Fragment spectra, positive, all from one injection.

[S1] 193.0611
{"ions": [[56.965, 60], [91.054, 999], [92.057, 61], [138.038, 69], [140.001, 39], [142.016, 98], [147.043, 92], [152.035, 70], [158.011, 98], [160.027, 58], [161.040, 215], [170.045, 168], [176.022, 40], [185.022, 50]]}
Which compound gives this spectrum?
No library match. Formula candidates: C9H9N2O3+ 0.65. The first would be C9H8N2O3 as [M+H]+. If C9H9N2O3+: main product ions: 152.035 C7H6NO3+, 91.054 C7H7+. Energy setting: 30.

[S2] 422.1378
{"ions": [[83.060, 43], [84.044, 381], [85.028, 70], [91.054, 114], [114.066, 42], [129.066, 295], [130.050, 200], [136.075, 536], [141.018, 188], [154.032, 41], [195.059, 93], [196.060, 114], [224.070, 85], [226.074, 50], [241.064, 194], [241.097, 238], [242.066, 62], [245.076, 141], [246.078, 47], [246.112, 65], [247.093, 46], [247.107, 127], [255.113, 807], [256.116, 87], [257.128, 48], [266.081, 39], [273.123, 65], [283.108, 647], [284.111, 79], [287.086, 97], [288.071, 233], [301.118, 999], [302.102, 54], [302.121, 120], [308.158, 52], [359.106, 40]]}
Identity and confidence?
C19H24N3O6S+; most likely C19H23N3O6S as [M+H]+. No structure assigned. A better scan would help confirm this. Energy setting: 30.
Peaks: 83.060 C4H7N2+; 84.044 C4H6NO+; 85.028 C4H5O2+; 91.054 C7H7+; 114.066 C4H8N3O+; 129.066 C5H9N2O2+; 130.050 C5H8NO3+; 136.075 C8H10NO+; 141.018 C6H5O4+; 154.032 C7H8NOS+; 195.059 C9H11N2OS+; 196.060 C9H10NO4+; 241.064 C10H13N2O3S+; 241.097 C14H13N2O2+; 245.076 C9H13N2O6+; 246.112 C14H16NO3+; 247.093 C9H15N2O6+; 247.107 C13H15N2O3+; 255.113 C15H15N2O2+; 257.128 C15H17N2O2+; 273.123 C15H17N2O3+; 283.108 C16H15N2O3+; 288.071 C18H12N2S+•; 301.118 C16H17N2O4+; 302.102 C16H16NO5+; 359.106 C18H19N2O4S+ (loss of CH5NO2)

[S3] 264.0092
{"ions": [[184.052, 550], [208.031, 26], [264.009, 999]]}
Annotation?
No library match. Formula candidates: C8H11NO5PS+ 0.79. Mass differences fit SO3 to 184.052. Energy setting: 10.

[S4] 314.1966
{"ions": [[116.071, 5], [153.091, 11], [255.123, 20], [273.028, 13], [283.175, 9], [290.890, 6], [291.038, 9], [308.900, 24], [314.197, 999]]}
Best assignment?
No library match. No confident formula. Mass differences fit C3H9N to 255.123. Low-mass fragments fit 153.091 C9H13O2+, 116.071 C5H10NO2+. Energy setting: 10.

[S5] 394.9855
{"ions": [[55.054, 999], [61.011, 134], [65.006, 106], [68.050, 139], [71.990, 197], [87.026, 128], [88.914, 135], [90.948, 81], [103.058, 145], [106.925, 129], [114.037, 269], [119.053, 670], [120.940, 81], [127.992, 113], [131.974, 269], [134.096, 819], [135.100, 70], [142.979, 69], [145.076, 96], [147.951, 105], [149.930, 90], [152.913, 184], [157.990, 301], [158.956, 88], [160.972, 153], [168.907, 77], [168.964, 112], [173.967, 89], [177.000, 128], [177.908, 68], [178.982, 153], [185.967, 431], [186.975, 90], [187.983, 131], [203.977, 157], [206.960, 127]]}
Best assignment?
Likely inorganic or metal-containing ion. A better scan would help confirm this. Energy setting: 60.

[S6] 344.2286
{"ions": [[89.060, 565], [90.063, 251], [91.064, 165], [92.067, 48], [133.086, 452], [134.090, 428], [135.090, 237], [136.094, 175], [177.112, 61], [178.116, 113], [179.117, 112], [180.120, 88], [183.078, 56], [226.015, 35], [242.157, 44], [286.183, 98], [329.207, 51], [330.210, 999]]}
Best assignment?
Ion formula C14H34NO8+; adduct and structure open. Energy setting: 20.

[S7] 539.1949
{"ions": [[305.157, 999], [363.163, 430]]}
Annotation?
C20H36NaO15+; most likely C20H36O15 as [M+Na]+. No structure assigned. Likely class: Organooxygen compounds. Another ion of the same compound would help confirm this. Energy setting: 60.
Peaks: 305.157 C12H26NaO7+; 363.163 C14H28NaO9+

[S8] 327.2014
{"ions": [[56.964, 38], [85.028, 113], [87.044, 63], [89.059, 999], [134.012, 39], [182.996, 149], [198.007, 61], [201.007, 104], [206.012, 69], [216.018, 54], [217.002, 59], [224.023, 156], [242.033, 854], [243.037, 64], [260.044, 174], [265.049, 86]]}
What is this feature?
Tentatively heptaethylene glycol, OCCOCCOCCOCCOCCOCCOCCO (C14H30O8, [M+H]+). Some main peaks are unassigned, so the spectrum may be mixed. Energy setting: 50.

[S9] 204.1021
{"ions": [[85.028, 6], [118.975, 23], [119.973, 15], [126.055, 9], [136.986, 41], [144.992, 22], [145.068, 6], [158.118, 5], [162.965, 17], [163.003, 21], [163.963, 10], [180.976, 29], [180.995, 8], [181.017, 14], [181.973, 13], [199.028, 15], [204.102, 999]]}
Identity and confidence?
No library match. No confident formula. Mass differences fit C6H6 to 126.055. Low-mass fragments fit 126.055 C6H8NO2+, 85.028 C4H5O2+. Energy setting: 15.

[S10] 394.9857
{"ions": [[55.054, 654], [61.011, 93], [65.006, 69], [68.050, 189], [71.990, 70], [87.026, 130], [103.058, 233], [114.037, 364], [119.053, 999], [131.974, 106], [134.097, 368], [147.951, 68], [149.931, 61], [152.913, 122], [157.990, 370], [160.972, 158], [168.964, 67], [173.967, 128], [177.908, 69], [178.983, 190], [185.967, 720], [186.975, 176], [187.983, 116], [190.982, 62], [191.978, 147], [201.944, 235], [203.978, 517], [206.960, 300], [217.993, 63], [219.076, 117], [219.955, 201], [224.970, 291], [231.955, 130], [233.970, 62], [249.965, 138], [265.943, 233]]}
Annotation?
Likely inorganic or metal-containing ion. A better scan would help confirm this. Energy setting: 50.

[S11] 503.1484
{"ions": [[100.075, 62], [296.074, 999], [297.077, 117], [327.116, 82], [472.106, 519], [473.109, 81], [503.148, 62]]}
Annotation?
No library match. Formula candidates: C24H27N2O8S+ 0.39. Mass differences fit CH5N to 472.106. Energy setting: 25.

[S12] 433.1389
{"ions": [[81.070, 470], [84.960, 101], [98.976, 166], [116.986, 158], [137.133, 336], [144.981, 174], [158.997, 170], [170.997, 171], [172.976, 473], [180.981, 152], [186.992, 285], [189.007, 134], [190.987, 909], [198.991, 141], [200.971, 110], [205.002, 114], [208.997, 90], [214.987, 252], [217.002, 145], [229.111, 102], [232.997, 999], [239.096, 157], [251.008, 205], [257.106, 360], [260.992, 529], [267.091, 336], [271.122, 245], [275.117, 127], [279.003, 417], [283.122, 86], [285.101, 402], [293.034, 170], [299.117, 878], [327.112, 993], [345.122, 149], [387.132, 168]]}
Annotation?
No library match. No confident formula. Mass differences fit C6H8O6 to 257.106. Low-mass fragments fit 137.133 C10H17+, 81.070 C6H9+. Energy setting: 30.

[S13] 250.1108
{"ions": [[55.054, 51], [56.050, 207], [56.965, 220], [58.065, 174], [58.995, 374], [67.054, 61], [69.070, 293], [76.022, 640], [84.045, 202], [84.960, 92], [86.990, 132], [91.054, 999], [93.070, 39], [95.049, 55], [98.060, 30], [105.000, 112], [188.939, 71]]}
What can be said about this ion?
C10H20NO4S+; most likely C10H19NO4S as [M+H]+. No structure assigned. Likely class: Carboxylic acids and derivatives. A better scan would help confirm this. Energy setting: 60.
Peaks: 55.054 C4H7+; 56.050 C3H6N+; 58.065 C3H8N+; 58.995 C2H3S+; 67.054 C5H7+; 69.070 C5H9+; 76.022 C2H6NS+; 84.045 C4H6NO+; 86.990 C3H3OS+; 91.054 C7H7+; 95.049 C6H7O+; 105.000 C3H5O2S+

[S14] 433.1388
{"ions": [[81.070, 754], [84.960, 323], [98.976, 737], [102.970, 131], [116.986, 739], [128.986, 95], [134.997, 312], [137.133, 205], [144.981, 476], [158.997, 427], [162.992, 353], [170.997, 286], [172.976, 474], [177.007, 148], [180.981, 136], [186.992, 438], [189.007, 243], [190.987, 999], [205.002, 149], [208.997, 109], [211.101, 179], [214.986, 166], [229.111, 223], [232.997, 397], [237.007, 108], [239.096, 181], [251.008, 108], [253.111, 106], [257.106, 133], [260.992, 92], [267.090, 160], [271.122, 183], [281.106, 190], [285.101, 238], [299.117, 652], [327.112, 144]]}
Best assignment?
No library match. No confident formula. Mass differences fit C6H8O6 to 257.106. Low-mass fragments fit 137.133 C10H17+, 81.070 C6H9+. Energy setting: 40.

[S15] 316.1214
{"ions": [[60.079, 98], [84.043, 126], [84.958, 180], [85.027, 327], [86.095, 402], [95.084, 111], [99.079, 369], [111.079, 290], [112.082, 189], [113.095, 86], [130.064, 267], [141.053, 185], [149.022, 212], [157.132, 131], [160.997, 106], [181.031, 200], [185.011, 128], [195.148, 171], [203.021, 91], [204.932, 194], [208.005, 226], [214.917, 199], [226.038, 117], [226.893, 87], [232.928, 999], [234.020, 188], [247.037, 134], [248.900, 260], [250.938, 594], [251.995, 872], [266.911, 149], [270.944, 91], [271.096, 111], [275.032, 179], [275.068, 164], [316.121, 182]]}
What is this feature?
Reads as iron adduct ion (FeC10H29N2O3Cl+). Energy setting: 30.

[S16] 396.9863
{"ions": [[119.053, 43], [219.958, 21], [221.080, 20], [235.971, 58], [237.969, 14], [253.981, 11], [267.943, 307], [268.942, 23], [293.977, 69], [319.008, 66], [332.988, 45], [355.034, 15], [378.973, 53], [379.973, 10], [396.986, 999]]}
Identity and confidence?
Likely inorganic or metal-containing ion. Energy setting: 10.

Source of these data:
Organism listed for the study: Homo sapiens
Project: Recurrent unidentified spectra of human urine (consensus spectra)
